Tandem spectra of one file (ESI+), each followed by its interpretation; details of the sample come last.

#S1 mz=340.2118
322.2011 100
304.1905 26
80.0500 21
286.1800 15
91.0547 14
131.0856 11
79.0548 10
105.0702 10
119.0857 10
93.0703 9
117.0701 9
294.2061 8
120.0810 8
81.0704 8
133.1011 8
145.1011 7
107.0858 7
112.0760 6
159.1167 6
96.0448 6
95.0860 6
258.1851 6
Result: Composition C18H30NO5+; not identified further. Observed at 362 s.

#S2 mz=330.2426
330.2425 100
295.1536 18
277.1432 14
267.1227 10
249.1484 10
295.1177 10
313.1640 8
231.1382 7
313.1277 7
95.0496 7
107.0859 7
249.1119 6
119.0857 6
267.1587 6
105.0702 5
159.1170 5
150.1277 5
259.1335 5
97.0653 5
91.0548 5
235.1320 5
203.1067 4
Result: Fragments with one fitting formula: 150.1277 C10H16N+, 119.0857 C9H11+, 107.0859 C8H11+, 105.0702 C8H9+, 97.0653 C6H9O+, 95.0496 C6H7O+, 91.0548 C7H7+. Possible markers: 91.0548 (benzyl or tropylium). Observed at 353 s.

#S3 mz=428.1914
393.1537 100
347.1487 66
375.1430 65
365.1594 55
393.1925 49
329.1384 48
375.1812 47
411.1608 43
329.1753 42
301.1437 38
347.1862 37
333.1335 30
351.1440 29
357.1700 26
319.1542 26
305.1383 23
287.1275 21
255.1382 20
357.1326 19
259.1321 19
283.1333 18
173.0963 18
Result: Ion C20H30NO9+, likely [M+NH4]+ of C20H26O9; structure open. Observed at 354 s.

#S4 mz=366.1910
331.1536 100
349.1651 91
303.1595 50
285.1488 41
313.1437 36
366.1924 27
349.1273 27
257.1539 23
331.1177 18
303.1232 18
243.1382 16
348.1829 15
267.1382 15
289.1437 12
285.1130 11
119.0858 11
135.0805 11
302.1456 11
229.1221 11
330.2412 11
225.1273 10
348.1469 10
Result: Ion C19H28NO6+, likely [M+NH4]+ of C19H24O6; structure open. Estimated probability 0.98. Observed at 361 s.
Assigned peaks: 119.0858 = C9H11+; 135.0805 = C9H11O+; 225.1273 = C16H17O+ (loss of C3H11NO5); 229.1221 = C15H17O2+ (loss of C4H11NO4); 243.1382 = C16H19O2+ (loss of C3H9NO4); 257.1539 = C17H21O2+ (loss of C2H7NO4); 267.1382 = C18H19O2+ (loss of CH9NO4); 285.1130 = C17H17O4+ (loss of C2H11NO2); 285.1488 = C18H21O3+ (loss of CH7NO3); 289.1437 = C17H21O4+ (loss of C2H7NO2); 303.1232 = C17H19O5+ (loss of C2H9NO); 303.1595 = C18H23O4+ (loss of CH5NO2); 313.1437 = C19H21O4+ (loss of 2 H2O + NH3); 349.1651 = C19H25O6+ (loss of NH3); 366.1924 = C19H28NO6+ precursor

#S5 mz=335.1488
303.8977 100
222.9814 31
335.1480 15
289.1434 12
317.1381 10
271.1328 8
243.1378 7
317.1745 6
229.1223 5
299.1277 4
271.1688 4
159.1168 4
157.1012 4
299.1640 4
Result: Composition C18H23O6+; not identified further. Some main peaks are unassigned, so the spectrum may be mixed. Observed at 371 s.

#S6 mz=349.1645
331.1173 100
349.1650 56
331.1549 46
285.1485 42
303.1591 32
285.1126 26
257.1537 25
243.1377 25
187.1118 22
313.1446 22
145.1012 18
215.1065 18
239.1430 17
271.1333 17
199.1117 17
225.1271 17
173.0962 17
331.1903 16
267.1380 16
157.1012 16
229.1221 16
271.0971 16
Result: Ion C19H25O6+, likely [M+H]+ of C19H24O6; structure open. Estimated probability 0.88. Observed at 379 s.
Assigned peaks: 157.1012 = C12H13+ (loss of C7H12O6); 173.0962 = C12H13O+ (loss of C7H12O5); 187.1118 = C13H15O+ (loss of C6H10O5); 199.1117 = C14H15O+ (loss of C5H10O5); 215.1065 = C14H15O2+ (loss of C5H10O4); 225.1271 = C16H17O+ (loss of C3H8O5); 229.1221 = C15H17O2+ (loss of C4H8O4); 239.1430 = C17H19O+ (loss of C2H6O5); 257.1537 = C17H21O2+ (loss of C2H4O4); 267.1380 = C18H19O2+ (loss of CH6O4); 271.0971 = C16H15O4+ (loss of C3H10O2); 271.1333 = C17H19O3+ (loss of C2H6O3); 285.1126 = C17H17O4+ (loss of C2H8O2); 285.1485 = C18H21O3+ (loss of CH2O2 + H2O); 303.1591 = C18H23O4+ (loss of CH2O2); 313.1446 = C19H21O4+ (loss of 2 H2O); 331.1549 = C19H23O5+ (loss of H2O); 349.1650 = C19H25O6+ precursor

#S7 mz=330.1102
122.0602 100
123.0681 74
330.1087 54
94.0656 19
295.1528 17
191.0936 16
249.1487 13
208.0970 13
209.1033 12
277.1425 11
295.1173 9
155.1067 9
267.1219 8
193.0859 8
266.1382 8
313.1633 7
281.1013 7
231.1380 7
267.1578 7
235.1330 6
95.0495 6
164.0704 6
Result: Fragments with one fitting formula: 155.1067 C9H15O2+, 122.0602 C7H8NO+, 95.0495 C6H7O+, 94.0656 C6H8N+. Observed at 367 s.

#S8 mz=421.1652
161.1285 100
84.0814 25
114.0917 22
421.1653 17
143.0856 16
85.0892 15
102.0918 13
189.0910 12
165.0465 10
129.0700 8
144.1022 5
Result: Fragments with one fitting formula: 161.1285 C7H17N2O2+, 144.1022 C7H14NO2+, 143.0856 C11H11+, 129.0700 C10H9+, 114.0917 C6H12NO+, 102.0918 C5H12NO+, 84.0814 C5H10N+. Possible markers: 84.0814 (lysine or pipecolate immonium). Observed at 374 s.

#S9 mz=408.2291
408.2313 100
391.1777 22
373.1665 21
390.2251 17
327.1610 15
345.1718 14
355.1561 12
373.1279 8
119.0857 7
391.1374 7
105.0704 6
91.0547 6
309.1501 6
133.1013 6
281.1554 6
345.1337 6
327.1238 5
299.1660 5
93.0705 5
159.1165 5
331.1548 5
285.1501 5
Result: Fragments with one fitting formula: 119.0857 C9H11+, 105.0704 C8H9+, 93.0705 C7H9+, 91.0547 C7H7+. Possible markers: 91.0547 (benzyl or tropylium). Observed at 369 s.

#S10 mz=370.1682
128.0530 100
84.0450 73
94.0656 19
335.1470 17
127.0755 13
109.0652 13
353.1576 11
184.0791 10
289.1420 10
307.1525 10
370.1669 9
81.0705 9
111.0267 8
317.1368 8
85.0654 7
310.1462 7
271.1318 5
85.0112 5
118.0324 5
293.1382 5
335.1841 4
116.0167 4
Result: Ion C18H28NO5S+, likely [M+H]+ of C18H27NO5S; structure open. Estimated probability 0.80. Observed at 372 s.
Assigned peaks: 81.0705 = C6H9+; 84.0450 = C4H6NO+; 85.0112 = C4H5S+; 85.0654 = C5H9O+; 94.0656 = C6H8N+; 109.0652 = C7H9O+; 111.0267 = C6H7S+; 116.0167 = C4H6NOS+; 118.0324 = C4H8NOS+; 127.0755 = C7H11O2+; 128.0530 = C6H10NS+; 184.0791 = C9H14NOS+ (loss of C9H14O4); 293.1382 = C16H21O5+ (loss of C2H7NS); 370.1669 = C18H28NO5S+ precursor

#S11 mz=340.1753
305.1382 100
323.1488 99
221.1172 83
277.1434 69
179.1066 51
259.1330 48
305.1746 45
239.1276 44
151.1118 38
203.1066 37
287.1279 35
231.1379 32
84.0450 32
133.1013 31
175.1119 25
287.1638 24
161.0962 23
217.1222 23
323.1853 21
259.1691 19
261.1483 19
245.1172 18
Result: Composition C17H26NO6+; not identified further. Estimated probability 1.00. Observed at 380 s.
Assigned peaks: 151.1118 = C10H15O+ (loss of C7H11NO5); 161.0962 = C11H13O+ (loss of C6H13NO5); 175.1119 = C12H15O+ (loss of C5H11NO5); 179.1066 = C11H15O2+ (loss of C6H11NO4); 203.1066 = C13H15O2+ (loss of C4H11NO4); 217.1222 = C14H17O2+ (loss of C3H9NO4); 221.1172 = C13H17O3+ (loss of C4H9NO3); 231.1379 = C15H19O2+ (loss of C2H7NO4); 239.1276 = C13H19O4+ (loss of C4H7NO2); 245.1172 = C15H17O3+ (loss of C2H9NO3); 259.1330 = C16H19O3+ (loss of CH7NO3); 261.1483 = C16H21O3+ (loss of CH5NO3); 277.1434 = C16H21O4+ (loss of CH5NO2); 287.1279 = C17H19O4+ (loss of 2 H2O + NH3)

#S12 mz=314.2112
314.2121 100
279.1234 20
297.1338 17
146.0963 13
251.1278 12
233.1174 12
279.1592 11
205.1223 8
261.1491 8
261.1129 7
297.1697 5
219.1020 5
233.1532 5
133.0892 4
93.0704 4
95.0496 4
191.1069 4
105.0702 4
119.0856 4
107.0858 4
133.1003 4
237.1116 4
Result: Composition C20H28NO2+; not identified further. A better scan would help confirm this. Observed at 378 s.

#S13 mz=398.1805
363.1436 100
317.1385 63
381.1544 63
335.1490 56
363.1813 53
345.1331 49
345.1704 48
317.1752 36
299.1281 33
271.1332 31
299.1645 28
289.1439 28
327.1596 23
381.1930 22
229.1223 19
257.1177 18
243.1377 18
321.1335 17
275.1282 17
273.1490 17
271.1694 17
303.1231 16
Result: Ion C19H28NO8+, likely [M+NH4]+ of C19H24O8; structure open. Estimated probability 0.96. Observed at 354 s.
Assigned peaks: 229.1223 = C15H17O2+ (loss of C4H11NO6); 243.1377 = C16H19O2+ (loss of C3H9NO6); 257.1177 = C16H17O3+ (loss of C3H11NO5); 271.1332 = C17H19O3+ (loss of C2H9NO5); 271.1694 = C18H23O2+ (loss of CH5NO6); 273.1490 = C17H21O3+ (loss of C2H7NO5); 275.1282 = C16H19O4+ (loss of C3H9NO4); 289.1439 = C17H21O4+ (loss of C2H7NO4); 299.1281 = C18H19O4+ (loss of CH9NO4); 303.1231 = C17H19O5+ (loss of C2H9NO3); 317.1385 = C18H21O5+ (loss of CH7NO3); 321.1335 = C17H21O6+ (loss of C2H7NO2); 335.1490 = C18H23O6+ (loss of CH5NO2); 381.1544 = C19H25O8+ (loss of NH3)

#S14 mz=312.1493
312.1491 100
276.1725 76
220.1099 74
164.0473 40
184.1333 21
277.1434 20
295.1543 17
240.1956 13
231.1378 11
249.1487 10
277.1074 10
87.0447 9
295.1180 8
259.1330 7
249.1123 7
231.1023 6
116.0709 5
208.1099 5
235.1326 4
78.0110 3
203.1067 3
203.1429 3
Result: Mass differences fit HCl to 276.1725. Fragments with one fitting formula: 116.0709 C5H10NO2+, 87.0447 C4H7O2+. Observed at 359 s.

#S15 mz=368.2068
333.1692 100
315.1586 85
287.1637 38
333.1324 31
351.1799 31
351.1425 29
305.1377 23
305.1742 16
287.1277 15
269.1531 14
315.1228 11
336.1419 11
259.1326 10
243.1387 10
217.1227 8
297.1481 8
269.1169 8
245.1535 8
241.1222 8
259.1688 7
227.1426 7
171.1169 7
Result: Ion C19H30NO6+, likely [M+NH4]+ of C19H26O6; structure open. Observed at 368 s.

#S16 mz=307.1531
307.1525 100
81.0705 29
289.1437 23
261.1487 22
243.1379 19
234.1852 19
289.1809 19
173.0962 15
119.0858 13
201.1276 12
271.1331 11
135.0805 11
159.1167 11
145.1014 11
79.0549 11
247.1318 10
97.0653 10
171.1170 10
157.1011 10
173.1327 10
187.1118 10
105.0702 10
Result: Mass differences fit H2O to 289.1437, 2 H2O to 271.1331, CH2O2 to 261.1487, CH2O2 + H2O to 243.1379. Fragments with one fitting formula: 173.1327 C13H17+, 173.0962 C12H13O+, 171.1170 C13H15+, 157.1011 C12H13+, 135.0805 C9H11O+, 119.0858 C9H11+, 105.0702 C8H9+, 97.0653 C6H9O+, 81.0705 C6H9+, 79.0549 C6H7+. Observed at 378 s.

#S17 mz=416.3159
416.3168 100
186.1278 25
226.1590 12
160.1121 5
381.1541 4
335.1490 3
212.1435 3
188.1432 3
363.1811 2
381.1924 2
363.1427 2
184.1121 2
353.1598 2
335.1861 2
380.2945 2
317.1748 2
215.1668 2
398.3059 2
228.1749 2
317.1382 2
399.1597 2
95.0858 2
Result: Ion C26H42NO3+, likely [M+H]+ of C26H41NO3; structure open. Estimated probability 0.72. Observed at 371 s.
Assigned peaks: 95.0858 = C7H11+; 160.1121 = C11H14N+; 184.1121 = C13H14N+; 186.1278 = C13H16N+; 188.1432 = C13H18N+; 212.1435 = C15H18N+; 226.1590 = C16H20N+ (loss of C10H22O3); 228.1749 = C16H22N+ (loss of C10H20O3); 398.3059 = C26H40NO2+ (loss of H2O); 416.3168 = C26H42NO3+ precursor

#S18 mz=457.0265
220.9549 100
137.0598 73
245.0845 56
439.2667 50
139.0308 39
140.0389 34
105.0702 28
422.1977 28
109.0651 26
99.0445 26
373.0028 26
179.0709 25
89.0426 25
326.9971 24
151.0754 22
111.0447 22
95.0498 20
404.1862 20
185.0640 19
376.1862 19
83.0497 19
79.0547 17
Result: Fragments with one fitting formula: 111.0447 C6H7O2+, 109.0651 C7H9O+, 105.0702 C8H9+, 99.0445 C5H7O2+, 95.0498 C6H7O+, 83.0497 C5H7O+, 79.0547 C6H7+. Observed at 356 s.

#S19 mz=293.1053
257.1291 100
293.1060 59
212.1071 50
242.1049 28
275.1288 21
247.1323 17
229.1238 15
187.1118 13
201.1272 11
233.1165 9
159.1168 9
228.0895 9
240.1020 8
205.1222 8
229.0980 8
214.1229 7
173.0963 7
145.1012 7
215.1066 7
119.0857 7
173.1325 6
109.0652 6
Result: Ion C15H18ClN2O2+, likely [M+H]+ of C15H17ClN2O2; structure open. Estimated probability 0.73. Observed at 359 s.
Assigned peaks: 109.0652 = C7H9O+ (loss of C8H9ClN2O); 119.0857 = C9H11+ (loss of C6H7ClN2O2); 173.0963 = C12H13O+ (loss of C3H5ClN2O); 173.1325 = C13H17+ (loss of C2HClN2O2); 187.1118 = C13H15O+ (loss of C2H3ClN2O); 201.1272 = C14H17O+ (loss of CHClN2O); 205.1222 = C13H17O2+ (loss of C2HClN2); 212.1071 = C14H14NO+ (loss of CH4ClNO); 214.1229 = C14H16NO+ (loss of CH2ClNO); 215.1066 = C14H15O2+ (loss of CH3ClN2); 229.0980 = C13H13N2O2+ (loss of C2H5Cl); 229.1238 = C15H17O2+ (loss of HClN2); 257.1291 = C15H17N2O2+ (loss of HCl); 293.1060 = C15H18ClN2O2+ precursor

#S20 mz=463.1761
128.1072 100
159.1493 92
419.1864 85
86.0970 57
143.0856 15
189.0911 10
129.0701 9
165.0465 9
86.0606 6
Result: Best ion formula, uncertain: C21H33Cl2N2O5+. Estimated probability 0.72. Observed at 379 s.
Assigned peaks: 86.0606 = C4H8NO+; 86.0970 = C5H12N+; 128.1072 = C7H14NO+; 129.0701 = C10H9+; 143.0856 = C11H11+; 159.1493 = C8H19N2O+; 165.0465 = C10H10Cl+; 189.0911 = C12H13O2+; 419.1864 = C20H33Cl2N2O3+ (loss of CO2)

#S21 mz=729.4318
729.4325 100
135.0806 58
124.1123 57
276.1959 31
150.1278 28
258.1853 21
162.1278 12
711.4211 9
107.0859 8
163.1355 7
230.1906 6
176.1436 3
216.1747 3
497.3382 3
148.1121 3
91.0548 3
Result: Best ion formula, uncertain: C40H61N2O10+. Estimated probability 0.56. Observed at 356 s.
Assigned peaks: 91.0548 = C7H7+; 107.0859 = C8H11+; 124.1123 = C8H14N+; 135.0806 = C9H11O+; 148.1121 = C10H14N+; 150.1278 = C10H16N+; 162.1278 = C11H16N+; 163.1355 = C11H17N+•; 176.1436 = C12H18N+; 216.1747 = C15H22N+; 230.1906 = C16H24N+; 258.1853 = C17H24NO+; 276.1959 = C17H26NO2+; 497.3382 = C30H45N2O4+; 729.4325 = C40H61N2O10+ precursor

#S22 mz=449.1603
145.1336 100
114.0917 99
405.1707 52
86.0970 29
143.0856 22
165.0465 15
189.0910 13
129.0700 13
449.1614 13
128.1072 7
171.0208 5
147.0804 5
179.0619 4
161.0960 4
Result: Best ion formula, uncertain: C20H31Cl2N2O5+. Estimated probability 0.64. Observed at 365 s.
Assigned peaks: 86.0970 = C5H12N+; 114.0917 = C6H12NO+; 128.1072 = C7H14NO+; 129.0700 = C10H9+; 143.0856 = C11H11+; 145.1336 = C7H17N2O+; 147.0804 = C10H11O+; 161.0960 = C11H13O+; 165.0465 = C10H10Cl+; 171.0208 = C8H8ClO2+; 179.0619 = C11H12Cl+; 189.0910 = C12H13O2+; 405.1707 = C19H31Cl2N2O3+ (loss of CO2); 449.1614 = C20H31Cl2N2O5+ precursor

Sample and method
Source given for the study: environmental samples
MS platform: Q Exactive
Preparation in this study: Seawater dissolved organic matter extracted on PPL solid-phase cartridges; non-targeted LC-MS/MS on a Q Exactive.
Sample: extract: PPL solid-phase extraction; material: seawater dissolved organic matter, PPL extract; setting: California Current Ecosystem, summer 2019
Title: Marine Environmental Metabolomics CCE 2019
